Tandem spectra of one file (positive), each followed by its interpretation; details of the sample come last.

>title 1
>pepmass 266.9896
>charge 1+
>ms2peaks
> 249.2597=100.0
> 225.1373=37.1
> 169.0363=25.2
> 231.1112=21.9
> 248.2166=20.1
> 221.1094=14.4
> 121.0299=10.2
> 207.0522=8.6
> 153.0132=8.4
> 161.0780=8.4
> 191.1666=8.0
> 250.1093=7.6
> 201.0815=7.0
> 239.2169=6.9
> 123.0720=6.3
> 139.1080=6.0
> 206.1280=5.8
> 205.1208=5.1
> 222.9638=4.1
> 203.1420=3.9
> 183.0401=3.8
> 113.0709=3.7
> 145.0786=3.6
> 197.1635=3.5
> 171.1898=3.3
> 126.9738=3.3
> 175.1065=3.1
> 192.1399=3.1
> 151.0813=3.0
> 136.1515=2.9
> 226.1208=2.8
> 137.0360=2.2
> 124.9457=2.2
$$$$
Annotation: Likely inorganic or metal-containing ion. A better scan would help confirm this. (p = 0.78). RT 4945 s.

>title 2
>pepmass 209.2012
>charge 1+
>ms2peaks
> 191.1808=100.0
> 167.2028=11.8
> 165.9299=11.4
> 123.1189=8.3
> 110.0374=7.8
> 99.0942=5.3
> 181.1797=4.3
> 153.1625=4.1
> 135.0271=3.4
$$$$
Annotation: Composition C13H25N2+; not identified further. A better scan would help confirm this. Much of the strong signal is not assigned to this ion. RT 4963 s.

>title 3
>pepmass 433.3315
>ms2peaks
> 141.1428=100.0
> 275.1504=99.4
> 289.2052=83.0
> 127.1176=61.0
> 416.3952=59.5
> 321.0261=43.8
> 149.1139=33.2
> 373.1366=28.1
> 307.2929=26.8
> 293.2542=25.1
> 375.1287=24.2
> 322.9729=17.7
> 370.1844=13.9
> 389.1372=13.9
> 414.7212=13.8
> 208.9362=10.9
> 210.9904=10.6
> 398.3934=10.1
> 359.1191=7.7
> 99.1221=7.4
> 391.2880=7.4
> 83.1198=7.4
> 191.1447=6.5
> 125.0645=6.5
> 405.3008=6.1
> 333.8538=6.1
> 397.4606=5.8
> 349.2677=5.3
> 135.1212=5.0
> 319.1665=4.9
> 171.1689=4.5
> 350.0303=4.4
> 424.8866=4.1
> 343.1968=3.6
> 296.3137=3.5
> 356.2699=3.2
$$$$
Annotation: Ion formula probably C27H45O4+. A better scan would help confirm this. Much of the strong signal is not assigned to this ion. RT 4949 s.

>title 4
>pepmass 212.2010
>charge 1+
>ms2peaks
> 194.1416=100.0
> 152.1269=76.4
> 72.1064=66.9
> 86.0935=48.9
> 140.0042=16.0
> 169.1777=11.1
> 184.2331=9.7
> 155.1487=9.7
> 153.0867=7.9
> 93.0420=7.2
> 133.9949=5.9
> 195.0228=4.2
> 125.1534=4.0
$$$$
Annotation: Ion formula probably C13H26NO+. A better scan would help confirm this. Much of the strong signal is not assigned to this ion. RT 4947 s.

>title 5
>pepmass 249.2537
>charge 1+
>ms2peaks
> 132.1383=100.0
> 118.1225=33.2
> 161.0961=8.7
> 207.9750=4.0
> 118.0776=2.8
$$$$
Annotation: Fragments with one fitting formula: 132.1383 C7H18NO+, 118.1225 C6H16NO+. RT 4935 s.

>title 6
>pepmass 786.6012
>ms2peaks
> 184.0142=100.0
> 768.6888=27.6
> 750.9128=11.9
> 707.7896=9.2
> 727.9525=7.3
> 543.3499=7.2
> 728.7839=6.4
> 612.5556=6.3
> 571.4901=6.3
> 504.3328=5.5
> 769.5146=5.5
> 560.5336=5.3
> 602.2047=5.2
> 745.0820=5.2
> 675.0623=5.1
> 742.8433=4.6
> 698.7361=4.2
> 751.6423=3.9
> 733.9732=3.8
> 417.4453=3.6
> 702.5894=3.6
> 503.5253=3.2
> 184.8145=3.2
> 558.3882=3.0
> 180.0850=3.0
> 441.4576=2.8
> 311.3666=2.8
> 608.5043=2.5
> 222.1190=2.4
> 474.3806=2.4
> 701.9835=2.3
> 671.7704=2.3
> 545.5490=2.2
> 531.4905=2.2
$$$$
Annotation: Ion formula probably C44H85NO8P+. RT 4969 s.

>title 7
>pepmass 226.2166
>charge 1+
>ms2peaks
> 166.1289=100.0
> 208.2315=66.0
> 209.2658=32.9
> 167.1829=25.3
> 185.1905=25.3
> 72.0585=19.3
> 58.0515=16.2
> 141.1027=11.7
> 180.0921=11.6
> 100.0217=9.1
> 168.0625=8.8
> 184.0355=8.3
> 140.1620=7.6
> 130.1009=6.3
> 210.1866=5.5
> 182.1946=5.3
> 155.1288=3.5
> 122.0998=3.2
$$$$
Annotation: Ion formula probably C14H28NO+. This ion alone may not settle the call. Much of the strong signal is not assigned to this ion. RT 4981 s.

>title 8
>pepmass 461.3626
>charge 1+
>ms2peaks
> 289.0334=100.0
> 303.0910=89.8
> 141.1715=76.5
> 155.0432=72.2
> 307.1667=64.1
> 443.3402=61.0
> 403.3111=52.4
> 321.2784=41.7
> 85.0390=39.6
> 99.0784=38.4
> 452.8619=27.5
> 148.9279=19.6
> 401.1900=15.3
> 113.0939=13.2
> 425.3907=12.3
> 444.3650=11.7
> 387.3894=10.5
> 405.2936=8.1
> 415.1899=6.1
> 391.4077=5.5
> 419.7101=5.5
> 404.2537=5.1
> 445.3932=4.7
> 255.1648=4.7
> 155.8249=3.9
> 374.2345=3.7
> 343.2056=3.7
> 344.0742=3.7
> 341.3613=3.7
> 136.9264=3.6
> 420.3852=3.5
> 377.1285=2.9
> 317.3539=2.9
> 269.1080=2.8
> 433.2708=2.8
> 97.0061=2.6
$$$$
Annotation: Ion formula probably C29H49O4+. A better scan would help confirm this. Much of the strong signal is not assigned to this ion. RT 4984 s.

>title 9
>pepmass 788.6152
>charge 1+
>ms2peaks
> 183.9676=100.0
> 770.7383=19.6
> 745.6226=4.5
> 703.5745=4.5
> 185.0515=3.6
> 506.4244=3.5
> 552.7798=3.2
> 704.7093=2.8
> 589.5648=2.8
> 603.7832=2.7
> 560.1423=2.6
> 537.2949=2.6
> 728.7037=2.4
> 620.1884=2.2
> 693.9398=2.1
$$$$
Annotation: Ion formula probably C44H87NO8P+. A better scan would help confirm this. Much of the strong signal is not assigned to this ion. RT 4940 s.

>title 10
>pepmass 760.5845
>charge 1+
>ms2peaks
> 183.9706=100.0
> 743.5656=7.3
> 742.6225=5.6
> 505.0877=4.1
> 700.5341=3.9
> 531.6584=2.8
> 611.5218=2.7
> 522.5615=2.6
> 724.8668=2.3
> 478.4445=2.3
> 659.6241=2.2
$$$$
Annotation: Ion formula probably C42H83NO8P+. A better scan would help confirm this. Much of the strong signal is not assigned to this ion. RT 4965 s.

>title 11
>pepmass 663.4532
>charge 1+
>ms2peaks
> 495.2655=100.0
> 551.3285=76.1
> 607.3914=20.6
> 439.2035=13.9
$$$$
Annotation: [M+H]+ of C42H63O4P, probably Tris(2,4-di-tert-butylphenyl)phosphate, CC(C)(C)c1ccc(OP(=O)(Oc2ccc(C(C)(C)C)cc2C(C)(C)C)Oc2ccc(C(C)(C)C)cc2C(C)(C)C)c(C(C)(C)C)c1. Class: Organic phosphoric acids and derivatives. (p = 0.80). RT 4973 s.
Peak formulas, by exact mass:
- 439.2035 C26H32O4P+
- 495.2655 C30H40O4P+
- 551.3285 C34H48O4P+
- 607.3914 C38H56O4P+ (C4H8 lost)
Structure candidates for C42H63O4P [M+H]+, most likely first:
- 0.80 Tris(2,4-di-tert-butylphenyl)phosphate, CC(C)(C)c1ccc(OP(=O)(Oc2ccc(C(C)(C)C)cc2C(C)(C)C)Oc2ccc(C(C)(C)C)cc2C(C)(C)C)c(C(C)(C)C)c1
- 0.04 tris(3,5-ditert-butylphenyl) phosphate, CC(C)(C)c1cc(OP(=O)(Oc2cc(C(C)(C)C)cc(C(C)(C)C)c2)Oc2cc(C(C)(C)C)cc(C(C)(C)C)c2)cc(C(C)(C)C)c1
- 0.16 not listed

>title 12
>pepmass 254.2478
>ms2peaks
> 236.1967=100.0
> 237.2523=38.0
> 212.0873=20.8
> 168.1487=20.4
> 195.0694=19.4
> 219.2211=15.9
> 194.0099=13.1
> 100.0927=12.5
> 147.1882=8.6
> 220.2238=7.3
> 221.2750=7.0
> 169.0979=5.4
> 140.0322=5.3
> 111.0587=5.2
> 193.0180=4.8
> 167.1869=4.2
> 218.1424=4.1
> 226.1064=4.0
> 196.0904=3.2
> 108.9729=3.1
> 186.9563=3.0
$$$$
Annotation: Ion formula probably C16H32NO+. A better scan would help confirm this. Much of the strong signal is not assigned to this ion. RT 4996 s.

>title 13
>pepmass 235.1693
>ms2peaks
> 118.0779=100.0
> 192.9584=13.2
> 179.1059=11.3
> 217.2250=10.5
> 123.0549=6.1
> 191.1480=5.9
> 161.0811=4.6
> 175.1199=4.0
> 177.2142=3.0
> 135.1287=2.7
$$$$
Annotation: C15H23O2+; most likely C15H22O2 as [M+H]+. No structure assigned. (p = 0.79). RT 4995 s.
Peak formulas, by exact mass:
- 118.0779 C9H10+•
- 179.1059 C11H15O2+ (C4H8 lost)

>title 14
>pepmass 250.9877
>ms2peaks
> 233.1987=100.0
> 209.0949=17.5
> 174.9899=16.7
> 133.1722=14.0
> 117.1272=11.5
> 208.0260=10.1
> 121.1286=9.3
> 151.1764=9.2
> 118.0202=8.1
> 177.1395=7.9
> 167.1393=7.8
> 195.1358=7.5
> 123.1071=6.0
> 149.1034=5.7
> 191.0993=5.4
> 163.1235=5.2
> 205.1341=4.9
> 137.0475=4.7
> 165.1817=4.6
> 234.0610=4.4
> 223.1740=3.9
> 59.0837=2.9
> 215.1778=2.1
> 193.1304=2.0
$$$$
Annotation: Likely inorganic or metal-containing ion. A better scan would help confirm this. (p = 0.78). RT 4938 s.

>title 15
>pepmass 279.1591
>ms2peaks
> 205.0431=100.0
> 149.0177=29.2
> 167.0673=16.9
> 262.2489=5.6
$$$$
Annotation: Composition C16H23O4+; not identified further. A better scan would help confirm this. Much of the strong signal is not assigned to this ion. RT 4973 s.

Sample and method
Species: Homo sapiens
MS platform: LTQ Orbitrap Velos
Preparation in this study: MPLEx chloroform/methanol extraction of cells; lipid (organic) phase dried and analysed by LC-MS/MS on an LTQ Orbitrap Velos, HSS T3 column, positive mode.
Sample: time: 12 h; material: primary lung fibroblasts; treatment: icMERS-CoV infection; method: lipidomics LC-MS/MS, positive mode, HSS T3, LTQ Orbitrap Velos
Study: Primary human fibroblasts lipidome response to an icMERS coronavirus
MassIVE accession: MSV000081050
